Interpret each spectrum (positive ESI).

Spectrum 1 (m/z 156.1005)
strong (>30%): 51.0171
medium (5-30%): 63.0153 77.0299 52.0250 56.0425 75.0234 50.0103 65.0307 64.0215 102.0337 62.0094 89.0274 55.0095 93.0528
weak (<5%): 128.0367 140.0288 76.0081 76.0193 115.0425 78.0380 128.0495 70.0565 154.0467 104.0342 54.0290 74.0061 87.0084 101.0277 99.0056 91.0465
Ion formula probably C8H14NO2+. A better scan would help confirm this. Some main peaks are unassigned, so the spectrum may be mixed. tR 54 s.

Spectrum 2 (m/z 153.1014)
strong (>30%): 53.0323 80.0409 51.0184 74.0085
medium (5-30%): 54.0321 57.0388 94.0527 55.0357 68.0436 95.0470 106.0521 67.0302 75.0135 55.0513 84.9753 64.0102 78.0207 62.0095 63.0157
Ion formula probably C8H13N2O+. Another ion of the same compound would help confirm this. Some main peaks are unassigned, so the spectrum may be mixed. tR 55 s.

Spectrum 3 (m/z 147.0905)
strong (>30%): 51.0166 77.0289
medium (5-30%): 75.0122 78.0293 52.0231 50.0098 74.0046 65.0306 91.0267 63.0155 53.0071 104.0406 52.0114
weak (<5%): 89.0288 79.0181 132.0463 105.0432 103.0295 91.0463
Ion formula probably C9H11N2+. Some main peaks are unassigned, so the spectrum may be mixed. tR 55 s.

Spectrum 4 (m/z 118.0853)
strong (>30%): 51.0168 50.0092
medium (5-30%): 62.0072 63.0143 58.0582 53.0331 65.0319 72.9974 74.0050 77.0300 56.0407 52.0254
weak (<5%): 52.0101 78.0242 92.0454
Composition C5H12NO2+; not identified further. A better scan would help confirm this. Some main peaks are unassigned, so the spectrum may be mixed. tR 55 s.

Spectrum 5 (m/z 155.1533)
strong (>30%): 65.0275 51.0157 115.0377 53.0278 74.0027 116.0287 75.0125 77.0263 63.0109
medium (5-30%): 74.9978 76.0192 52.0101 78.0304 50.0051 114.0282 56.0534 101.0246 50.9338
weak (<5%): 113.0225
Ion formula probably C9H19N2+. A better scan would help confirm this. Some main peaks are unassigned, so the spectrum may be mixed. tR 56 s.

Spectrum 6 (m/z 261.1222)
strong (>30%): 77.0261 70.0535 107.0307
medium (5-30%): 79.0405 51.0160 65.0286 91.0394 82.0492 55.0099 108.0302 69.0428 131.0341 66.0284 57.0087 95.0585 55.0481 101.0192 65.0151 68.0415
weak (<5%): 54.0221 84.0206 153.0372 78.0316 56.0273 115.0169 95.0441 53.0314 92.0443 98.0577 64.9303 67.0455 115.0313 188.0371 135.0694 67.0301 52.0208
Likely cyclo(tyrosyl-prolyl), O=C1NC(Cc2ccc(O)cc2)C(=O)N2CCCC12 or a close isomer (C14H16N2O3, [M+H]+). Likely class: Carboxylic acids and derivatives. A better scan would help confirm this. tR 56 s.
Peak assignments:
91.0394 C3H7O3+
95.0585 C5H7N2+
Candidates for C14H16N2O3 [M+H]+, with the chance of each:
0.86 cyclo(tyrosyl-prolyl), O=C1NC(Cc2ccc(O)cc2)C(=O)N2CCCC12
0.14 none of these

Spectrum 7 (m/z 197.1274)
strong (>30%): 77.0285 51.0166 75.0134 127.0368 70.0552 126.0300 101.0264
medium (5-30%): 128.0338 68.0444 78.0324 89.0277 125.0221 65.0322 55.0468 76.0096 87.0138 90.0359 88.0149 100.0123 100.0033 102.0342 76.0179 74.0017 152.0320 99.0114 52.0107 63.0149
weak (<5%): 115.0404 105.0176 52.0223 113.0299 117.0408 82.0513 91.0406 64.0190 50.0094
Ion formula probably C10H17N2O2+. A better scan would help confirm this. Some main peaks are unassigned, so the spectrum may be mixed. tR 61 s.

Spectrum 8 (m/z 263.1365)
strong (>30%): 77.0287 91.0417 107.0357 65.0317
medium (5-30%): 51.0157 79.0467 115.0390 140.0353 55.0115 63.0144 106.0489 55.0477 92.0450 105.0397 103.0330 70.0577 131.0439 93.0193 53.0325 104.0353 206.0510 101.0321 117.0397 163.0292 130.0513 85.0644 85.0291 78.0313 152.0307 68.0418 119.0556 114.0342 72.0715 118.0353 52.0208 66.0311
Composition C14H19N2O3+; not identified further. A better scan would help confirm this. Some main peaks are unassigned, so the spectrum may be mixed. tR 61 s.

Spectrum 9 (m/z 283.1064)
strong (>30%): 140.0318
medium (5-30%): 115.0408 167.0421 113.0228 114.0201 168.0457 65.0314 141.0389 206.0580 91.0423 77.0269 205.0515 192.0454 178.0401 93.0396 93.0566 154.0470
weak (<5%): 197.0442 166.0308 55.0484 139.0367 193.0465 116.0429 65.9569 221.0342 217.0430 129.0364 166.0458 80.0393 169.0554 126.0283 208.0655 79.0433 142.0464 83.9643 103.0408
Composition C16H15N2O3+; not identified further. A better scan would help confirm this. Some main peaks are unassigned, so the spectrum may be mixed. tR 61 s.

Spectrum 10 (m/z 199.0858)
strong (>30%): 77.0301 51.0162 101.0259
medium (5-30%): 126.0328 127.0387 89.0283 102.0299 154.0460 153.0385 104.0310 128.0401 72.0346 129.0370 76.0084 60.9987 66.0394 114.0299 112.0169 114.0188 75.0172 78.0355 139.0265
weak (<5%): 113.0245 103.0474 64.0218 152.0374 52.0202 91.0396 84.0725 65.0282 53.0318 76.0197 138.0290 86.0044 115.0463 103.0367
Composition C12H11N2O+; not identified further. A better scan would help confirm this. Some main peaks are unassigned, so the spectrum may be mixed. tR 62 s.

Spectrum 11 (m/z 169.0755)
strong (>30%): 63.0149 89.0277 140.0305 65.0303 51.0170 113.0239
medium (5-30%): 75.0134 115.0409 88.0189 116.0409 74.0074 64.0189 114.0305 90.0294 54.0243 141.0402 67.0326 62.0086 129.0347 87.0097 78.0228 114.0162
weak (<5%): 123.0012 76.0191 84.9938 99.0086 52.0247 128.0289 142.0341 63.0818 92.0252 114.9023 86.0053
Composition C11H9N2+; not identified further. A better scan would help confirm this. Some main peaks are unassigned, so the spectrum may be mixed. tR 62 s.

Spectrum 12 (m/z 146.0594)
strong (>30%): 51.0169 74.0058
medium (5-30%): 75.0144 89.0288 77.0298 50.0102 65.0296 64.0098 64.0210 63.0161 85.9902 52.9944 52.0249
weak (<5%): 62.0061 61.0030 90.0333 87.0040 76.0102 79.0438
Composition C9H8NO+; not identified further. Some main peaks are unassigned, so the spectrum may be mixed. tR 63 s.

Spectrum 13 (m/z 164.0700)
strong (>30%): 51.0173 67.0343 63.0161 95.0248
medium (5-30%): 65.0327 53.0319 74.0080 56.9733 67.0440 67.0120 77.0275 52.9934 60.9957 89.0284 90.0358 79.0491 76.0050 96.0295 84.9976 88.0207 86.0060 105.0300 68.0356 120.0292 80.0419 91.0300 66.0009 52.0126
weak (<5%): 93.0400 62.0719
Ion formula probably C9H10NO2+. A better scan would help confirm this. Some main peaks are unassigned, so the spectrum may be mixed. tR 66 s.

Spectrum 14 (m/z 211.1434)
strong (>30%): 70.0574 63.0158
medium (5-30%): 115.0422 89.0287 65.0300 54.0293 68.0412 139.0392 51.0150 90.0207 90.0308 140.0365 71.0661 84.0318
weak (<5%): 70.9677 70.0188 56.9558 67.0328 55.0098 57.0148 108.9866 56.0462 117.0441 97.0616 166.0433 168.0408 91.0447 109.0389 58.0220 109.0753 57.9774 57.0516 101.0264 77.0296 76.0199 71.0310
Ion formula probably C11H19N2O2+. A better scan would help confirm this. Some main peaks are unassigned, so the spectrum may be mixed. tR 66 s.

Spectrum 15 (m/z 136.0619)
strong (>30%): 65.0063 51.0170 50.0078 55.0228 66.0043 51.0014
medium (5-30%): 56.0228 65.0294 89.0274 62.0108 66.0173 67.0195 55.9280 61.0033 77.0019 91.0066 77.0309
Ion formula probably C5H6N5+. A better scan would help confirm this. Some main peaks are unassigned, so the spectrum may be mixed. tR 66 s.

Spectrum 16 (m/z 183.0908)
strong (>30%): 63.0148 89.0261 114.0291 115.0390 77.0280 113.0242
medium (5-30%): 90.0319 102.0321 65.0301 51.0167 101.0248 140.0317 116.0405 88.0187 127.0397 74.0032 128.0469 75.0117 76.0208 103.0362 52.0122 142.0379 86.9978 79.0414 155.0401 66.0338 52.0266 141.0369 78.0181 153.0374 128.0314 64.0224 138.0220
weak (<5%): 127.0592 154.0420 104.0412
Ion formula probably C12H11N2+. A better scan would help confirm this. Some main peaks are unassigned, so the spectrum may be mixed. tR 67 s.

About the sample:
Species: Antarctic bacteria
Instrument: Agilent QTOF
Study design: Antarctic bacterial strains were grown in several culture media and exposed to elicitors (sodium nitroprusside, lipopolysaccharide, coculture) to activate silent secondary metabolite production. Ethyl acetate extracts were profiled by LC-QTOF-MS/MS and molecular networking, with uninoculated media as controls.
Sample metadata: medium: M2
Study: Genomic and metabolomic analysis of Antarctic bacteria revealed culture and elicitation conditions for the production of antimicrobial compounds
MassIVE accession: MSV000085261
